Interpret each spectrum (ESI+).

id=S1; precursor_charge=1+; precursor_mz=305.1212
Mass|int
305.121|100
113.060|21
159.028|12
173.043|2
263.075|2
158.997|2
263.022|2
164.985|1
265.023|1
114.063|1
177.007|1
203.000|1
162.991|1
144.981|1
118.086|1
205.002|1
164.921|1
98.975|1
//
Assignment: Precursor loses C3H6 to 263.075. Low-mass fragments fit 113.060 C6H9O2+. Elutes at 0.6 min.

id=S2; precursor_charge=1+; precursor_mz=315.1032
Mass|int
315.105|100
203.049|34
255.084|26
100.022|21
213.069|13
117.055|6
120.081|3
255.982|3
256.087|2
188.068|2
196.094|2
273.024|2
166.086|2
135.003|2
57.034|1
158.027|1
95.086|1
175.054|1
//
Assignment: Low-mass fragments fit 120.081 C8H10N+. Elutes at 0.7 min.

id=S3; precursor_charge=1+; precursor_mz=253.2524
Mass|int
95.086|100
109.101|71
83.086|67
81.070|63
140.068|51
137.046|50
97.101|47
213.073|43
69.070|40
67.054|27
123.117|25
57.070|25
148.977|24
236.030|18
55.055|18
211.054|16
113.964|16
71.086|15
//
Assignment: C17H33O+; most likely C17H32O as [M+H]+. No structure assigned. Elutes at 0.7 min.
Peak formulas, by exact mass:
  55.055: C4H7+
  57.070: C4H9+
  67.054: C5H7+
  69.070: C5H9+
  71.086: C5H11+
  81.070: C6H9+
  83.086: C6H11+
  95.086: C7H11+
  97.101: C7H13+
  109.101: C8H13+
  123.117: C9H15+

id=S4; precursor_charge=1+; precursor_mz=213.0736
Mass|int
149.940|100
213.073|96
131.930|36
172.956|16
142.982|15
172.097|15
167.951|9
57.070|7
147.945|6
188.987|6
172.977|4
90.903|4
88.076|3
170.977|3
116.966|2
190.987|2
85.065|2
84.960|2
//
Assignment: Tentative composition C8H14NaO5+. This ion alone may not settle the call. Much of the strong signal is not assigned to this ion. Elutes at 0.7 min.

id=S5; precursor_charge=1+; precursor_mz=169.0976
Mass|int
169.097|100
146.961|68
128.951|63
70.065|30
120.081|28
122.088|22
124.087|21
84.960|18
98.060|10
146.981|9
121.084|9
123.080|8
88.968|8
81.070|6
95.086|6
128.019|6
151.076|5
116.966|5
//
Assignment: Tentative composition C8H13N2O2+. This spectrum alone may not be enough to confirm it. Elutes at 0.7 min.

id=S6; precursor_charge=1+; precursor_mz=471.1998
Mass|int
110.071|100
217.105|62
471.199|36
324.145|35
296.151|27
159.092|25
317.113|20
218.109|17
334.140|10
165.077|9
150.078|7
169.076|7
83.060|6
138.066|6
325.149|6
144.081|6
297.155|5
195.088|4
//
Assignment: Likely NC(Cc1cnc[nH]1)C(=O)NC(Cc1c[nH]c2ccccc12)C(=O)NC(CCC(=O)O)C(=O)O or a close isomer (C22H26N6O6, [M+H]+). Class: Polypeptides. Elutes at 0.8 min.
Peak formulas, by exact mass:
  83.060: C4H7N2+
  110.071: C5H8N3+
  138.066: C6H8N3O+
  144.081: C10H10N+
  150.078: C6H8N5+
  159.092: C10H11N2+
  165.077: C7H9N4O+
  169.076: C11H9N2+
  195.088: C8H11N4O2+
  217.105: C6H13N6O3+
  296.151: C16H18N5O+
  317.113: C16H17N2O5+
  334.140: C16H20N3O5+
  471.199: C22H27N6O6+ (precursor)
Chance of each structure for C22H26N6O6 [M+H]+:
  NC(Cc1cnc[nH]1)C(=O)NC(Cc1c[nH]c2ccccc12)C(=O)NC(CCC(=O)O)C(=O)O, p=74%
  none of these, p=26%

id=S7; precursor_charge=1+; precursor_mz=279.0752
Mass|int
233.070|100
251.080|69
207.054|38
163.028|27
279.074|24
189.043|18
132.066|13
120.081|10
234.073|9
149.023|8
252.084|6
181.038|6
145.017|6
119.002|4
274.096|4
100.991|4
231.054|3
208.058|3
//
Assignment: Reads as metal adduct ion. Elutes at 0.8 min.

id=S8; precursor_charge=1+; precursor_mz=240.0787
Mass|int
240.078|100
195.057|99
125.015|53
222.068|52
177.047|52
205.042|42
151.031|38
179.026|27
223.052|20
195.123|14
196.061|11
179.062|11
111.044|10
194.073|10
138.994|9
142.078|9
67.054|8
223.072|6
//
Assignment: Likely Hydroxynorketamine, NC1(c2ccccc2Cl)CCCC(O)C1=O (C12H14ClNO2, [M+H]+). Class: Benzene and substituted derivatives. Elutes at 0.9 min.
Peak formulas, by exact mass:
  67.054: C5H7+
  111.044: C6H7O2+
  125.015: C7H6Cl+ chlorobenzyl
  138.994: C7H4ClO+
  151.031: C9H8Cl+ (C3H7NO2 lost)
  177.047: C11H10Cl+ (CH5NO2 lost)
  179.026: C10H8ClO+ (C2H7NO lost)
  179.062: C11H12Cl+ (CH3NO2 lost)
  194.073: C11H13ClN+ (CH2O2 lost)
  195.057: C11H12ClO+ (CH3NO lost)
  205.042: C12H10ClO+ (H2O + NH3 lost)
  222.068: C12H13ClNO+ (H2O lost)
  223.052: C12H12ClO2+ (NH3 lost)
  240.078: C12H15ClNO2+ (precursor)
Chance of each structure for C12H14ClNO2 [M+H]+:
  Hydroxynorketamine, NC1(c2ccccc2Cl)CCCC(O)C1=O, p=71%
  2-amino-2-(2-chlorophenyl)-5-hydroxycyclohexan-1-one, NC1(c2ccccc2Cl)CCC(O)CC1=O, p=5%
  none of these, p=24%

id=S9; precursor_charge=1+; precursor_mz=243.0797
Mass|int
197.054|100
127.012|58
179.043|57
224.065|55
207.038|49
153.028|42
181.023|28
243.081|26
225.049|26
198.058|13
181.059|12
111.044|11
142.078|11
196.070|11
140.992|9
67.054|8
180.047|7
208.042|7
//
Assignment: Low-mass fragments fit 111.044 C6H7O2+, 67.054 C5H7+. Elutes at 0.9 min.

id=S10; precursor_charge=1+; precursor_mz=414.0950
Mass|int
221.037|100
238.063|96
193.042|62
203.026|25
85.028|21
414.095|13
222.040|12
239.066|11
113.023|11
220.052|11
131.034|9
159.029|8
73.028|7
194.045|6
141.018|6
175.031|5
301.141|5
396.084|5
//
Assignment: Tentative composition C18H21ClNO8+. Class: Organooxygen compounds. Elutes at 0.9 min.
Peak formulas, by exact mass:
  73.028: C3H5O2+
  85.028: C4H5O2+
  113.023: C5H5O3+
  131.034: C5H7O4+
  141.018: C6H5O4+
  159.029: C6H7O5+
  175.031: C11H8Cl+
  193.042: C11H10ClO+
  203.026: C12H8ClO+
  220.052: C12H11ClNO+
  221.037: C12H10ClO2+
  238.063: C12H13ClNO2+
  396.084: C18H19ClNO7+ (H2O lost)
  414.095: C18H21ClNO8+ (precursor)

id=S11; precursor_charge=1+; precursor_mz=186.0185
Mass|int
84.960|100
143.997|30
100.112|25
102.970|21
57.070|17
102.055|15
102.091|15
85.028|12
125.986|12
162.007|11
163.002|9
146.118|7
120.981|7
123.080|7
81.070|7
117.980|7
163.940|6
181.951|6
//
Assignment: Not annotated. Elutes at 1.0 min.

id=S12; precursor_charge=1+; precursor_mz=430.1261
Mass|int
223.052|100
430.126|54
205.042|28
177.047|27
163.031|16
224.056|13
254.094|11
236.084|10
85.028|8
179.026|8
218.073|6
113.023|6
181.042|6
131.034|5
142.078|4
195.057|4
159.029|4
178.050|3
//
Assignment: C19H25ClNO8+; most likely C19H24ClNO8 as [M+H]+. No structure assigned. Class: Organooxygen compounds. Elutes at 1.0 min.
Peak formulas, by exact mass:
  85.028: C4H5O2+
  113.023: C5H5O3+
  131.034: C5H7O4+
  163.031: C10H8Cl+
  177.047: C11H10Cl+
  179.026: C10H8ClO+
  181.042: C10H10ClO+
  205.042: C12H10ClO+
  218.073: C13H13ClN+
  223.052: C12H12ClO2+
  236.084: C13H15ClNO+
  254.094: C13H17ClNO2+
  430.126: C19H25ClNO8+ (precursor)
Chance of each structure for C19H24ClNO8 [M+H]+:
  CNC1(c2ccccc2Cl)CCCC(OC2OC(C(=O)O)C(O)C(O)C2O)C1=O (in silico), p=13%
  CNC1(c2ccccc2Cl)CC(OC2OC(C(=O)O)C(O)C(O)C2O)CCC1=O (in silico), p=5%
  none of these, p=82%

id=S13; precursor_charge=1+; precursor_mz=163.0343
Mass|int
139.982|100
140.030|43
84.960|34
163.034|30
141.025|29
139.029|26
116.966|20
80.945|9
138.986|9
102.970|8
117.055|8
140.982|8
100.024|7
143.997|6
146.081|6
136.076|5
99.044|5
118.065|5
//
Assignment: Unassigned. Elutes at 1.0 min.

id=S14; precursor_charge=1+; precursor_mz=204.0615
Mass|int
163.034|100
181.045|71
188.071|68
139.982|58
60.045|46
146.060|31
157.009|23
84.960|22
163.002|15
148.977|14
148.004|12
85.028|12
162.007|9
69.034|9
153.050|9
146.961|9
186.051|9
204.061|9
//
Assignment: Low-mass fragments fit 85.028 C4H5O2+, 69.034 C4H5O+, 60.045 C2H6NO+. Elutes at 1.1 min.

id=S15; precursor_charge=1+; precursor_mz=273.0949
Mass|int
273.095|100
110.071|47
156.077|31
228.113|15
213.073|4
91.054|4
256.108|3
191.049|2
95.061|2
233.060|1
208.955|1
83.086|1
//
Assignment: Low-mass fragments fit 156.077 C6H10N3O2+, 110.071 C5H8N3+, 91.054 C7H7+. Commonly read as 110.071 (histidine immonium), though other structures fit. Elutes at 1.1 min.

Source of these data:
Species: Baboon
Mass spectrometer: Q Exactive
Study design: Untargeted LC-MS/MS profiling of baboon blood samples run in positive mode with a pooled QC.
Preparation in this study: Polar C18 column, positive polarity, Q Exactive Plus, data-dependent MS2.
Material: blood
Method: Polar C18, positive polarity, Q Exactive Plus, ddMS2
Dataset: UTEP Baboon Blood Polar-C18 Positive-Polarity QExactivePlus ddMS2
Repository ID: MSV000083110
